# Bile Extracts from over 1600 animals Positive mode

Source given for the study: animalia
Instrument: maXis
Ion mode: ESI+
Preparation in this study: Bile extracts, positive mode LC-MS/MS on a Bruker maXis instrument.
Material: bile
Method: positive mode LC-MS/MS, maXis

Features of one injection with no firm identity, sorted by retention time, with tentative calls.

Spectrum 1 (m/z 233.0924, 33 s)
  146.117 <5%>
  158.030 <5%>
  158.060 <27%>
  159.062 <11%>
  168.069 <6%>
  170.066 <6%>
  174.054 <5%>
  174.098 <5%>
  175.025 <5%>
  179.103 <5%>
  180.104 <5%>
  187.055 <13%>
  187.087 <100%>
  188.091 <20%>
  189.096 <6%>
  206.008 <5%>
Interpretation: Ion formula probably C12H13N2O3+. This scan alone may not settle the call. (p = 0.89).
Annotated peaks: m/z 158.060 C10H8NO+ loss of C2H5NO2; m/z 187.087 C11H11N2O+ loss of CH2O2

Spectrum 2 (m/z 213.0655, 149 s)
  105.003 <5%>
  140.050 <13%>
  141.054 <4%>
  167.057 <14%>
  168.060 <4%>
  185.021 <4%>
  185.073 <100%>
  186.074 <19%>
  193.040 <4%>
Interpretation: Ion C12H9N2O2+, likely [M+H]+ of C12H8N2O2; structure open. This scan alone may not settle the call. (p = 0.80).
Annotated peaks: m/z 140.050 C10H6N+ loss of C2H3NO2; m/z 185.073 C11H9N2O+ loss of CO
Candidates for C12H8N2O2 [M+H]+, with the chance of each: 0.11 9H-beta-carboline-3-carboxylic acid, O=C(O)c1cc2c3ccccc3nc-2c[nH]1; 0.04 9H-pyrido[3,4-b]indole-3-carboxylic acid, O=C(O)c1cc2c(cn1)[nH]c1ccccc12; 0.85 other

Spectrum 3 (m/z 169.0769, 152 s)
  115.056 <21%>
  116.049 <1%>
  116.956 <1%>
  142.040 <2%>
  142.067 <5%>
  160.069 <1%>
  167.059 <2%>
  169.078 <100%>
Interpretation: [M+H]+ of C11H8N2; best candidate, uncertain: Norharman, c1ccc2c(c1)[nH]c1cnccc12. Class: Indoles and derivatives. (p = 0.61).
Annotated peaks: m/z 115.056 C9H7+ loss of C2H2N2; m/z 116.049 C8H6N+ loss of C3H3N; m/z 142.067 C10H8N+ loss of HCN; m/z 169.078 C11H9N2+ precursor
Candidates for C11H8N2 [M+H]+, with the chance of each: 0.61 Norharman, c1ccc2c(c1)[nH]c1cnccc12; 0.04 Carboline, c1ccc2c(c1)[nH]c1ncccc12; 0.35 other

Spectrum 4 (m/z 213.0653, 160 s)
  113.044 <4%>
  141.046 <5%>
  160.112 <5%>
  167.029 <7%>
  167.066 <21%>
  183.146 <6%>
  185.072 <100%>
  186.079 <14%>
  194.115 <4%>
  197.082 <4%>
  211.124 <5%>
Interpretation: Ion C12H9N2O2+, likely [M+H]+ of C12H8N2O2; structure open. This scan alone may not settle the call. (p = 0.79).
Annotated peaks: m/z 141.046 C9H5N2+ loss of C3H4O2; m/z 185.072 C11H9N2O+ loss of CO
Candidates for C12H8N2O2 [M+H]+, with the chance of each: 0.11 9H-beta-carboline-3-carboxylic acid, O=C(O)c1cc2c3ccccc3nc-2c[nH]1; 0.04 9H-pyrido[3,4-b]indole-3-carboxylic acid, O=C(O)c1cc2c(cn1)[nH]c1ccccc12; 0.85 other

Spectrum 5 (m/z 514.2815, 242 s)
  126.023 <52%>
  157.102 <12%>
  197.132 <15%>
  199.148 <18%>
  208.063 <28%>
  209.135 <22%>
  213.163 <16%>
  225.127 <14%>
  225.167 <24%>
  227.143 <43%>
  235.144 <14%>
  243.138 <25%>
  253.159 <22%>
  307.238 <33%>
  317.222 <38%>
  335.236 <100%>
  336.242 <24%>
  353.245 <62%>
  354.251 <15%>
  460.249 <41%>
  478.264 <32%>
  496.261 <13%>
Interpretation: [M+H]+ of C26H43NO7S; best candidate, uncertain: 7-oxo-taurodeoxycholate, CC(CCC(=O)NCCS(=O)(=O)O)C1CCC2C3C(=O)CC4CC(O)CCC4(C)C3CC(O)C12C. Class: Steroids and steroid derivatives. (p = 0.51).
Annotated peaks: m/z 126.023 C2H8NO3S+; m/z 157.102 C12H13+; m/z 197.132 C15H17+; m/z 199.148 C15H19+; m/z 208.063 C7H14NO4S+; m/z 209.135 C13H21S+; m/z 213.163 C16H21+; m/z 225.127 C16H17O+; m/z 225.167 C14H25S+; m/z 227.143 C16H19O+; m/z 243.138 C16H19O2+; m/z 253.159 C18H21O+; m/z 335.236 C24H31O+ loss of C2H13NO6S; m/z 478.264 C26H40NO5S+ loss of 2 H2O
Candidates for C26H43NO7S [M+H]+, with the chance of each: 0.51 7-oxo-taurodeoxycholate, CC(CCC(=O)NCCS(=O)(=O)O)C1CCC2C3C(=O)CC4CC(O)CCC4(C)C3CC(O)C12C; 0.49 other

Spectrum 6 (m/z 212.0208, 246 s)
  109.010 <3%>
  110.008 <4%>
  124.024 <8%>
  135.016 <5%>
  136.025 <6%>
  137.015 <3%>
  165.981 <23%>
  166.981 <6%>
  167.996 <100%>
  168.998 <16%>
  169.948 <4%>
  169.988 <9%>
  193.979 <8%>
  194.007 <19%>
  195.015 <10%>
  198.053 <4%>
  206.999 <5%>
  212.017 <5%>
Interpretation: [M+H]+ of C9H9NOS2, probably 2-(1,3-benzothiazol-2-ylsulfanyl)ethanol, OCCSc1nc2ccccc2s1. Class: Benzothiazoles. This scan alone may not settle the call. (p = 0.74).
Annotated peaks: m/z 167.996 C7H6NS2+ loss of C2H4O
Candidates for C9H9NOS2 [M+H]+, with the chance of each: 0.74 2-(1,3-benzothiazol-2-ylsulfanyl)ethanol, OCCSc1nc2ccccc2s1; 0.26 other

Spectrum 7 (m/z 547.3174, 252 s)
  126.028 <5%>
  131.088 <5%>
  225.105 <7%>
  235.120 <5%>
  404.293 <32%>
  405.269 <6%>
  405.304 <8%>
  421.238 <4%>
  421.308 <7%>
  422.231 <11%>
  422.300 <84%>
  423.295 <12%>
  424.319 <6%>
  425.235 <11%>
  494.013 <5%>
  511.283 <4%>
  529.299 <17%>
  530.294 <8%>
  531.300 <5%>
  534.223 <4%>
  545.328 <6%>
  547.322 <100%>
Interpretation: Ion formula probably C27H48NO8S+. The selected precursor is its M+1 isotope peak.

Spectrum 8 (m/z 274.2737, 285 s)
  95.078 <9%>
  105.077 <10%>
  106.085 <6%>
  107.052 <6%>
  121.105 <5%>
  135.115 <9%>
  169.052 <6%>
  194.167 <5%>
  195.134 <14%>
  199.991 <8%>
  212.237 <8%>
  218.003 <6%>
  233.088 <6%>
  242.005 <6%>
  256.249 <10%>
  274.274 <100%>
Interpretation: Ion formula probably C16H36NO2+.

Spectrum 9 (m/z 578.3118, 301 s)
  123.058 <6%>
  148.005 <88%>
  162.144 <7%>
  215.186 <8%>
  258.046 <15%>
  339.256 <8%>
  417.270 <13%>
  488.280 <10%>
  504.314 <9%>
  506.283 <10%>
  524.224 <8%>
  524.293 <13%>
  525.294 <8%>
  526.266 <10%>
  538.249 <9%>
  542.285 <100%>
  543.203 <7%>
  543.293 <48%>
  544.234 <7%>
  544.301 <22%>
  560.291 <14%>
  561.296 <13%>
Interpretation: Composition C29H49NNaO7S+; not identified further.

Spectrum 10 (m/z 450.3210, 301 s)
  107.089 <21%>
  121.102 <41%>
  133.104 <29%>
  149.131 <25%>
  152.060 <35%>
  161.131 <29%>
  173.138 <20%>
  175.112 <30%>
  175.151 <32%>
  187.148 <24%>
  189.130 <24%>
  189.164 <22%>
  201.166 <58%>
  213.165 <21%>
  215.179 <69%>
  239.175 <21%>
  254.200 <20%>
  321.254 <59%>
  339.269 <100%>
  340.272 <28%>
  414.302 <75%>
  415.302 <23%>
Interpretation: [M+H]+ of C26H43NO5, probably Glycoursodeoxycholic acid, CC(CCC(=O)NCC(=O)O)C1CCC2C3C(O)CC4CC(O)CCC4(C)C3CCC12C. Much of the strong signal is not assigned to this ion.

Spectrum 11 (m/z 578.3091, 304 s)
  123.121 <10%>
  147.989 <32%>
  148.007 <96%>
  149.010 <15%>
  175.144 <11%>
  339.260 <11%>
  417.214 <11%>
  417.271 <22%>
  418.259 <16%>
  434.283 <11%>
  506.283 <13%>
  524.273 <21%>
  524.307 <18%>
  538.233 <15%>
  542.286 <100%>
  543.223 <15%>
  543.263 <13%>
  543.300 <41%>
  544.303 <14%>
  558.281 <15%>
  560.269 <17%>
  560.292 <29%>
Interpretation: Ion formula probably C29H49NNaO7S+.

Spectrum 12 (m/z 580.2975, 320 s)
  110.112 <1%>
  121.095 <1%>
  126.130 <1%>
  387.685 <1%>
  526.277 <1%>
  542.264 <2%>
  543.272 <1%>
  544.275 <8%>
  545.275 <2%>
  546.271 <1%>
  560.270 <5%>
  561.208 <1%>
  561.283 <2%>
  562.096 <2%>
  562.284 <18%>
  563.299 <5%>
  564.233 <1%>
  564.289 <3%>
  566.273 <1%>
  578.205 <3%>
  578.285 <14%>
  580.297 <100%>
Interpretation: Tentative formulas, best first: C26H46NO13+, score 0.64. The first would be C26H45NO13 as [M+H]+. If C26H46NO13+: assigned ions: 562.284 C26H44NO12+, 544.275 C26H42NO11+. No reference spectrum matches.

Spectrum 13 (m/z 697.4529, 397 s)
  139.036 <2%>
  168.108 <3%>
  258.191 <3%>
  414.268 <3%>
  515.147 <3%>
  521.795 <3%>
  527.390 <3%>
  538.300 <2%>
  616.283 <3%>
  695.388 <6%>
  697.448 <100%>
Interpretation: Ion formula probably C36H66NaO11+. This ion alone may not settle the call.

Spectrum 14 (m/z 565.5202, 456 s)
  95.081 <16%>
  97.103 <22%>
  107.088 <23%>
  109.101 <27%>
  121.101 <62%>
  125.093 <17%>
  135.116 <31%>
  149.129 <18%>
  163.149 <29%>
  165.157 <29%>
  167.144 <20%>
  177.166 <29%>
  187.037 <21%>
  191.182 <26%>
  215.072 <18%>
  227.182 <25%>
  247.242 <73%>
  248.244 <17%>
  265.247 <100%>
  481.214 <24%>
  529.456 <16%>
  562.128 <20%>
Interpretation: Ion formula probably C36H69O4+. Much of the strong signal is not assigned to this ion.

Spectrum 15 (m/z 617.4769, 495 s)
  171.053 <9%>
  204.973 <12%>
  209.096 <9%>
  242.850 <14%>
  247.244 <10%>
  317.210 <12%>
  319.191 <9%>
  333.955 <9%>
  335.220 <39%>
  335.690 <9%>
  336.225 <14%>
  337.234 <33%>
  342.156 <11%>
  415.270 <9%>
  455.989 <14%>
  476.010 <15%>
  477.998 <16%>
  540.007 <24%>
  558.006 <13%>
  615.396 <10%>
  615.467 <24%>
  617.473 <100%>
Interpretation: Ion formula probably C36H66NaO6+. This scan alone may not settle the call.
